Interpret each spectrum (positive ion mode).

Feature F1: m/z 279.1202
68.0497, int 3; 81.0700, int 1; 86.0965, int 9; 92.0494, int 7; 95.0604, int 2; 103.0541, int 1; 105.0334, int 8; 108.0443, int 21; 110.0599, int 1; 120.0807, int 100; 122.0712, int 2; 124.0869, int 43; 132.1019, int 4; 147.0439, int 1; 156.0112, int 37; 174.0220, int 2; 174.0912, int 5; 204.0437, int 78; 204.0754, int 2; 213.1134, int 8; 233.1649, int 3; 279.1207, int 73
Low-mass fragments fit 124.0869 C6H10N3+, 120.0807 C8H10N+, 108.0443 C6H6NO+, 92.0494 C6H6N+, 86.0965 C5H12N+. No formula scored well. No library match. Elutes at 2.4 min.

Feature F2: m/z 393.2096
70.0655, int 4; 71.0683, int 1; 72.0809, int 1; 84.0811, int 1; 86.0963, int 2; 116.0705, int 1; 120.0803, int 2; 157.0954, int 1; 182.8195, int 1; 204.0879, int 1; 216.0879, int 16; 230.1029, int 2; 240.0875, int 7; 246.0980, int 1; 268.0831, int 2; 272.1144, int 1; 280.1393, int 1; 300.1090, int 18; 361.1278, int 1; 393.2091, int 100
Low-mass fragments fit 120.0803 C8H10N+, 116.0705 C5H10NO2+, 86.0963 C5H12N+, 72.0809 C4H10N+, 70.0655 C4H8N+. No formula scored well. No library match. Elutes at 2.4 min.

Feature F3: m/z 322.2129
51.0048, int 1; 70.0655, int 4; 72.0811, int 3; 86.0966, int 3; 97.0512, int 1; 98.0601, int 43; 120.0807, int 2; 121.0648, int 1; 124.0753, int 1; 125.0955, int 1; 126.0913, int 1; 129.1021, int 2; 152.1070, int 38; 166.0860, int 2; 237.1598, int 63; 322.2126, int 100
Likely formula C17H27N3O3 ([M+H]+, ion C17H28N3O3+). (p = 0.72). Elutes at 2.5 min.
Peak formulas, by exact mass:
70.0655 C4H8N+
72.0811 C4H10N+
86.0966 C5H12N+
98.0601 C5H8NO+
152.1070 C9H14NO+
237.1598 C13H21N2O2+ (loss of C4H7NO)
322.2126 precursor

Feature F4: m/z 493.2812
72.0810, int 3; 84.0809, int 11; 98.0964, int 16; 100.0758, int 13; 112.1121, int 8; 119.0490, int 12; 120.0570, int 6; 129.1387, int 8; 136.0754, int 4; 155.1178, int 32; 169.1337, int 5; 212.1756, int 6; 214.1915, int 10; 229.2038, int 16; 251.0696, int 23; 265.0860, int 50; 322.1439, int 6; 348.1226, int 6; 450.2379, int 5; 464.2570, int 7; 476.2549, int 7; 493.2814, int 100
[M+H]+ of C28H36N4O4; a weak lead is O=C1C2c3cc(ccc3OC2c2ccc(O)cc2)C2CC(O)=NCCCN1CCCCNCCCN2 or something close to it. Likely class: 2-arylbenzofuran flavonoids. (p = 0.52). Elutes at 2.6 min.
Peak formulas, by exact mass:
72.0810 C4H10N+
84.0809 C5H10N+
98.0964 C6H12N+
100.0758 C5H10NO+
112.1121 C7H14N+
119.0490 C8H7O+
120.0570 C8H8O+•
129.1387 C7H17N2+
136.0754 C8H10NO+
155.1178 C8H15N2O+
169.1337 C9H17N2O+
212.1756 C11H22N3O+
214.1915 C11H24N3O+
251.0696 C16H11O3+
265.0860 C17H13O3+
322.1439 C20H20NO3+
348.1226 C21H18NO4+
450.2379 C26H32N3O4+ (loss of C2H5N)
476.2549 C28H34N3O4+ (loss of NH3)
493.2814 precursor
Candidates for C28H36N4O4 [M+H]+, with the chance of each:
0.35 O=C1C2c3cc(ccc3OC2c2ccc(O)cc2)C2CC(O)=NCCCN1CCCCNCCCN2
0.12 O=C1CC2NCCCNCCCCN(CCCN1)C(=O)C=Cc1ccc(O)c(c1)Oc1ccc2cc1
0.11 O=C1CC2NCCCNCCCCN(CCCN1)C(=O)C1c3c(cccc32)OC1c1ccc(O)cc1
0.06 O=C1CC2NCCCCNCCCN(CCCN1)C(=O)C1c3cc2ccc3OC1c1ccc(O)cc1
0.36 something else

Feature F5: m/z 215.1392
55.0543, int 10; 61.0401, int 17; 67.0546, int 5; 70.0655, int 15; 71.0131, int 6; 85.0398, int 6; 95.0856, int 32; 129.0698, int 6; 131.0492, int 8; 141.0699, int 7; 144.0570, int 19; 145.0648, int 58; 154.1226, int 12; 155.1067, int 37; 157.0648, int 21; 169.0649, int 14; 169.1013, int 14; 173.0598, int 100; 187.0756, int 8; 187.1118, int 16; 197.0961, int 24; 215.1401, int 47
The ion is C10H19N2O3+. A better scan would help confirm this. Some main peaks are unassigned, so the spectrum may be mixed. Elutes at 2.6 min.

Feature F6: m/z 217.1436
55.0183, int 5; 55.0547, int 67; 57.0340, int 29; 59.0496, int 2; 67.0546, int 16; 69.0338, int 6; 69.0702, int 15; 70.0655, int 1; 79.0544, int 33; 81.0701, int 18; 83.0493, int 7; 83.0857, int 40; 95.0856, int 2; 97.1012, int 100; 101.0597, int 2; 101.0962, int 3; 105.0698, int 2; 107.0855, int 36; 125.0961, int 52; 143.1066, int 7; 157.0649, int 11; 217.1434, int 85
Tentatively the lipid MG 8:0;O (C11H22O5, [M+H-H2O]+). (p = 0.94). Elutes at 2.6 min.
Peak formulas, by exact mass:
55.0183 C3H3O+
55.0547 C4H7+
57.0340 C3H5O+
67.0546 C5H7+
69.0338 C4H5O+
69.0702 C5H9+
79.0544 C6H7+
81.0701 C6H9+
83.0493 C5H7O+
83.0857 C6H11+
97.1012 C7H13+
107.0855 C8H11+
125.0961 C8H13O+ (loss of C3H8O3)
143.1066 C8H15O2+ (loss of C3H6O2)
217.1434 precursor

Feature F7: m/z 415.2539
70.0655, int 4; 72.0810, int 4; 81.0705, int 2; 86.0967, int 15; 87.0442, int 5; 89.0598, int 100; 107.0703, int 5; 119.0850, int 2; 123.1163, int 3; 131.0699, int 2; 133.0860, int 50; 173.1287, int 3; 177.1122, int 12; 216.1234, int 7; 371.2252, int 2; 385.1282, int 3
Low-mass fragments fit 133.0860 C6H13O3+, 89.0598 C4H9O2+, 86.0967 C5H12N+. No formula scored well. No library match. Elutes at 2.6 min.

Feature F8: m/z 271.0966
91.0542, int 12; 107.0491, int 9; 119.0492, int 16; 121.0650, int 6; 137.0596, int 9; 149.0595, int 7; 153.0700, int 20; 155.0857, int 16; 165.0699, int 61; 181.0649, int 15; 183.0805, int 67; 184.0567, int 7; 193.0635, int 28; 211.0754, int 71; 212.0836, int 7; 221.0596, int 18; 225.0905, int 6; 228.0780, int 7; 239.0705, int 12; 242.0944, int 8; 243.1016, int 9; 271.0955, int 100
[M+H]+ of C16H14O4; a weak lead is COc1cc(C=Cc2ccc(O)c(C=O)c2)ccc1O or something close to it. Likely class: Stilbenes. (p = 0.50). Elutes at 2.7 min.
Peak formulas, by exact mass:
91.0542 C7H7+
107.0491 C7H7O+
119.0492 C8H7O+
121.0650 C8H9O+
137.0596 C8H9O2+
149.0595 C9H9O2+
153.0700 C12H9+
155.0857 C12H11+
165.0699 C13H9+
181.0649 C13H9O+ (loss of C3H6O3)
183.0805 C13H11O+ (loss of C3H4O3)
211.0754 C14H11O2+ (loss of C2H4O2)
221.0596 C15H9O2+ (loss of CH6O2)
225.0905 C15H13O2+ (loss of CH2O2)
228.0780 C14H12O3+•
239.0705 C15H11O3+ (loss of CH4O)
242.0944 C15H14O3+•
243.1016 C15H15O3+ (loss of CO)
271.0955 precursor
Candidates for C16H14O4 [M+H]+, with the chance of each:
0.12 COc1cc(C=Cc2ccc(O)c(C=O)c2)ccc1O
0.05 COc1cc(C=Cc2ccc(O)cc2)cc(C=O)c1O (in silico)
0.83 something else

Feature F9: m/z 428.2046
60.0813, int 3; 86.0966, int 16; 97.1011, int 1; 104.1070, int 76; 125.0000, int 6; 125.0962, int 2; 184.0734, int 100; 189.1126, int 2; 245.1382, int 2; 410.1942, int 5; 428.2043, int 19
Likely the lipid LPC 9:1;O2 (C17H34NO9P, [M+H]+). (p = 0.78). Elutes at 2.7 min.
Peak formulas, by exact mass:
86.0966 C5H12N+
104.1070 C5H14NO+
125.0000 C2H6O4P+
184.0734 C5H15NO4P+
410.1942 C17H33NO8P+ (loss of H2O)
428.2043 precursor

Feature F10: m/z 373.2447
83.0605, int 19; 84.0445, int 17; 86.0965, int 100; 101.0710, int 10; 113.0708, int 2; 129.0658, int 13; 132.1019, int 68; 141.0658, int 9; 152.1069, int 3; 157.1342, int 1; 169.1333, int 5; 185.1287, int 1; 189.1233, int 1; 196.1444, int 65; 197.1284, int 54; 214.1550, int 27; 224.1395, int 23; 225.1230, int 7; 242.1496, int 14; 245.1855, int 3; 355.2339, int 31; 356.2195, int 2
[M+H]+ of C17H32N4O5; a weak lead is Gln-Leu-Ile, CCC(C)C(NC(=O)C(CC(C)C)NC(=O)C(N)CCC(N)=O)C(=O)O or something close to it. (p = 0.52). Elutes at 2.7 min.
Peak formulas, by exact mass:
83.0605 C4H7N2+
84.0445 C4H6NO+
86.0965 C5H12N+
101.0710 C4H9N2O+
129.0658 C5H9N2O2+
132.1019 C6H14NO2+
141.0658 C6H9N2O2+
169.1333 C9H17N2O+
196.1444 C10H18N3O+
197.1284 C10H17N2O2+
214.1550 C10H20N3O2+
224.1395 C11H18N3O2+
225.1230 C11H17N2O3+
242.1496 C11H20N3O3+
355.2339 C17H31N4O4+ (loss of H2O)
Candidates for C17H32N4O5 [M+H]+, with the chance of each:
0.08 Gln-Ile-Leu, CCC(C)C(NC(=O)C(N)CCC(N)=O)C(=O)NC(CC(C)C)C(=O)O
0.05 Gln-Leu-Ile, CCC(C)C(NC(=O)C(CC(C)C)NC(=O)C(N)CCC(N)=O)C(=O)O
0.05 Gln-Leu-Leu, CC(C)CC(NC(=O)C(CC(C)C)NC(=O)C(N)CCC(N)=O)C(=O)O
0.82 something else

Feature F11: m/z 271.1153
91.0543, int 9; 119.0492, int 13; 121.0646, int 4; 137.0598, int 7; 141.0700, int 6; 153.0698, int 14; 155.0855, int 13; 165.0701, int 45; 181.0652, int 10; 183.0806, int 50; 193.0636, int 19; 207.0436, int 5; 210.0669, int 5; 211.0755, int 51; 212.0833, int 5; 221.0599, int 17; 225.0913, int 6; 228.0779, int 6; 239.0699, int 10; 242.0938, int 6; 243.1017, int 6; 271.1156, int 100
Probably not a sample metabolite as such: calcium adduct ion, CaC11H23N2OS+. (p = 0.51). Elutes at 2.7 min.

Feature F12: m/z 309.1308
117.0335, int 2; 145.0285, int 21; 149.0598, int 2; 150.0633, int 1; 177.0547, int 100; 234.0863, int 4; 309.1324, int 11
Ion formula probably C14H22NaO6+. This ion alone may not settle the call. Some main peaks are unassigned, so the spectrum may be mixed. Elutes at 2.7 min.

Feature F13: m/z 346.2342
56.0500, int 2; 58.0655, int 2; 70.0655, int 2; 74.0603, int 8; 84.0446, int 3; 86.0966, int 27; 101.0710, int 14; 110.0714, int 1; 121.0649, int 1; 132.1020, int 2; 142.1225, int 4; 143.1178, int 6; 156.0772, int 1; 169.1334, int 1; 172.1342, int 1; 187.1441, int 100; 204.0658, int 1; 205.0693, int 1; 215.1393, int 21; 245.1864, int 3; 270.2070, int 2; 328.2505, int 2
[M+H]+ of C16H31N3O5; a weak lead is Thr-Leu-Ile, CCC(C)C(NC(=O)C(CC(C)C)NC(=O)C(N)C(C)O)C(=O)O or something close to it. Likely class: Polypeptides. (p = 0.52). Elutes at 2.7 min.
Peak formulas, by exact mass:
74.0603 C3H8NO+
86.0966 C5H12N+
101.0710 C4H9N2O+
143.1178 C7H15N2O+
187.1441 C9H19N2O2+
215.1393 C10H19N2O3+
Candidates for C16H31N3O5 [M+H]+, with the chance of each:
0.13 Thr-Ile-Ile, CCC(C)C(NC(=O)C(NC(=O)C(N)C(C)O)C(C)CC)C(=O)O
0.07 Thr-Ile-Leu, CCC(C)C(NC(=O)C(N)C(C)O)C(=O)NC(CC(C)C)C(=O)O
0.05 Thr-Leu-Ile, CCC(C)C(NC(=O)C(CC(C)C)NC(=O)C(N)C(C)O)C(=O)O
0.75 something else

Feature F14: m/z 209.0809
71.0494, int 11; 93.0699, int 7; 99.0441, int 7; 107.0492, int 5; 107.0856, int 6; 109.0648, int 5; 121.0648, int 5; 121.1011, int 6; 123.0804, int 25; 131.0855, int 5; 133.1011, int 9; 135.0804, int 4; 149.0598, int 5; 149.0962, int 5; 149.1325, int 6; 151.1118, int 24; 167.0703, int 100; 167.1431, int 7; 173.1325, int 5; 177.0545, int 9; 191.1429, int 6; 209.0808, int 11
Likely formula C11H14O5 ([M+H-H2O]+, ion C11H13O4+). A better scan would help confirm this. (p = 0.85). Elutes at 2.8 min.
Peak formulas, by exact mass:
71.0494 C4H7O+
93.0699 C7H9+
99.0441 C5H7O2+
107.0492 C7H7O+
107.0856 C8H11+
109.0648 C7H9O+
121.0648 C8H9O+ (loss of C3H4O3)
121.1011 C9H13+ (loss of C2O4)
123.0804 C8H11O+ (loss of C3H2O3)
131.0855 C10H11+ (loss of CH2O4)
149.0598 C9H9O2+ (loss of C2H4O2)
167.0703 C9H11O3+ (loss of C2H2O)
177.0545 C10H9O3+ (loss of CH4O)
209.0808 precursor

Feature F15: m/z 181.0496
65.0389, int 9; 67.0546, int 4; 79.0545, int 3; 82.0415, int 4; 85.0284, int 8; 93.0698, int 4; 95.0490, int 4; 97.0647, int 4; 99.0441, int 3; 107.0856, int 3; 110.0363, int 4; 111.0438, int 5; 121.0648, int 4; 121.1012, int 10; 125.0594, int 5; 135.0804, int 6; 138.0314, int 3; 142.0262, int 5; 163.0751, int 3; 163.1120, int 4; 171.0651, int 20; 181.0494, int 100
Tentatively Syringic acid, COc1cc(C(=O)O)cc(OC)c1O (C9H10O5, [M+H-H2O]+). (p = 0.56). Elutes at 2.9 min.
Peak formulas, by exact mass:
65.0389 C5H5+
67.0546 C5H7+
79.0545 C6H7+
85.0284 C4H5O2+ (loss of C5H4O2)
93.0698 C7H9+ (loss of C2O4)
95.0490 C6H7O+ (loss of C3H2O3)
97.0647 C6H9O+ (loss of C3O3)
99.0441 C5H7O2+ (loss of C4H2O2)
110.0363 C6H6O2+•
111.0438 C6H7O2+ (loss of C3H2O2)
125.0594 C7H9O2+ (loss of C2O2)
138.0314 C7H6O3+•
142.0262 C6H6O4+•
181.0494 precursor
Candidates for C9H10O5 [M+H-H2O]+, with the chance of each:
0.56 Syringic acid, COc1cc(C(=O)O)cc(OC)c1O
0.05 3-Hydroxy-4,5-dimethoxybenzoic acid, COc1cc(C(=O)O)cc(O)c1OC
0.39 something else

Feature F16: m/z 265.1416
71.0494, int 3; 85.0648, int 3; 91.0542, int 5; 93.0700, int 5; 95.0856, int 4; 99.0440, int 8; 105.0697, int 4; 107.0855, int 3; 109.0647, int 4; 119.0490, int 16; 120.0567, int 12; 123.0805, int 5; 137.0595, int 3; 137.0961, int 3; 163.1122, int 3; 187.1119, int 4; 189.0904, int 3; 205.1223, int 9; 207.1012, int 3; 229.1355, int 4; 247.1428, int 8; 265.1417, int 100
Low-mass fragments fit 137.0961 C9H13O+, 123.0805 C8H11O+, 109.0647 C7H9O+, 107.0855 C8H11+, 105.0697 C8H9+, 99.0440 C5H7O2+, 95.0856 C7H11+, 93.0700 C7H9+, 91.0542 C7H7+, 85.0648 C5H9O+, 71.0494 C4H7O+. No formula scored well. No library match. Elutes at 2.9 min.

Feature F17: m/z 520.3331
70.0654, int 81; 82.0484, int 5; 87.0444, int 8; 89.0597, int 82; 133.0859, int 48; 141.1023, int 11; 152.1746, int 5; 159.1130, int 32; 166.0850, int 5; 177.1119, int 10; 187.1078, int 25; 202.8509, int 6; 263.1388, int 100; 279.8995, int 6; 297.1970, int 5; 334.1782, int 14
Ion formula probably C22H50NO12+. Likely class: Organooxygen compounds. (p = 0.73). Elutes at 2.9 min.
Peak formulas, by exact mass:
87.0444 C4H7O2+
89.0597 C4H9O2+
133.0859 C6H13O3+
177.1119 C8H17O4+

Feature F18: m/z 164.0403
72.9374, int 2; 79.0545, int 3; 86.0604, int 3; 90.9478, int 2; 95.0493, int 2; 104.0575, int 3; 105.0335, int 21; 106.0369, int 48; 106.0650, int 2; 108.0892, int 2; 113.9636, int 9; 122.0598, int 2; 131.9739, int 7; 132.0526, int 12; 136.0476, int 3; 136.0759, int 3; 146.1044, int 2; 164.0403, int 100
No formula scored well. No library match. Elutes at 2.9 min.

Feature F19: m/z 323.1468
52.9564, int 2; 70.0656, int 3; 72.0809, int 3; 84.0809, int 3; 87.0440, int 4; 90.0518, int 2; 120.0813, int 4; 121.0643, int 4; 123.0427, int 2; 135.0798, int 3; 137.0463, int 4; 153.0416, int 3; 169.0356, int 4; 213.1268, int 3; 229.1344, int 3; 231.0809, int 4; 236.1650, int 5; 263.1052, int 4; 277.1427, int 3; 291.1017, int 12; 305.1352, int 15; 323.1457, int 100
Neutral losses: H2O to 305.1352. Low-mass fragments fit 121.0643 C8H9O+, 87.0440 C4H7O2+, 84.0809 C5H10N+, 72.0809 C4H10N+, 70.0656 C4H8N+. No formula scored well. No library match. Elutes at 2.9 min.

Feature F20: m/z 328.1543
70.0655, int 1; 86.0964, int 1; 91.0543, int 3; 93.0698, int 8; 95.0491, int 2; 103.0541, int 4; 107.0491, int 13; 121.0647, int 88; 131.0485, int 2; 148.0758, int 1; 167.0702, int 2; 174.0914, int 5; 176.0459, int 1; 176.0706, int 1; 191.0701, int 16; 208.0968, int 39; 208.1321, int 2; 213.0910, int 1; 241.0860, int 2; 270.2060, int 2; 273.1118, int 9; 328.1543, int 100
Tentatively COc1cc(C=CC=NCCc2ccc(O)cc2)cc(OC)c1O (C19H21NO4, [M+H]+). Likely class: Phenols. (p = 0.54). Elutes at 2.9 min.
Peak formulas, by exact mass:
93.0698 C7H9+
103.0541 C8H7+
107.0491 C7H7O+
121.0647 C8H9O+
174.0914 C11H12NO+
191.0701 C11H11O3+
208.0968 C11H14NO3+
273.1118 C16H17O4+ (loss of C3H5N)
328.1543 precursor
Candidates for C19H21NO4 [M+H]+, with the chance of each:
0.54 COc1cc(C=CC=NCCc2ccc(O)cc2)cc(OC)c1O
0.46 something else

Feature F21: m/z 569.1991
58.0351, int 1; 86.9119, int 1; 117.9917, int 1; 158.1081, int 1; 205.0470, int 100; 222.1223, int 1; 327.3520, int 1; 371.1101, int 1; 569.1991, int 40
Ion formula probably C28H34NaO11+. (p = 0.72). Elutes at 3.0 min.
Peak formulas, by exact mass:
205.0470 C9H10NaO4+
569.1991 precursor

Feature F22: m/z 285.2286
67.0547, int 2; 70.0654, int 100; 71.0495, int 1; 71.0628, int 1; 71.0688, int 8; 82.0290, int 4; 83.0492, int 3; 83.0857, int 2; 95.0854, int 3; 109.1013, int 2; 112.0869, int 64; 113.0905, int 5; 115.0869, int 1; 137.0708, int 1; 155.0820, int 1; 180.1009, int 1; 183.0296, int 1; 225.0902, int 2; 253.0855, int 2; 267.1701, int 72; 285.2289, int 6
Low-mass fragments fit 112.0869 C5H10N3+, 70.0654 C4H8N+. No formula scored well. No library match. Elutes at 3.0 min.

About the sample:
Source given for the study: environmental samples
Instrument: Q Exactive
Study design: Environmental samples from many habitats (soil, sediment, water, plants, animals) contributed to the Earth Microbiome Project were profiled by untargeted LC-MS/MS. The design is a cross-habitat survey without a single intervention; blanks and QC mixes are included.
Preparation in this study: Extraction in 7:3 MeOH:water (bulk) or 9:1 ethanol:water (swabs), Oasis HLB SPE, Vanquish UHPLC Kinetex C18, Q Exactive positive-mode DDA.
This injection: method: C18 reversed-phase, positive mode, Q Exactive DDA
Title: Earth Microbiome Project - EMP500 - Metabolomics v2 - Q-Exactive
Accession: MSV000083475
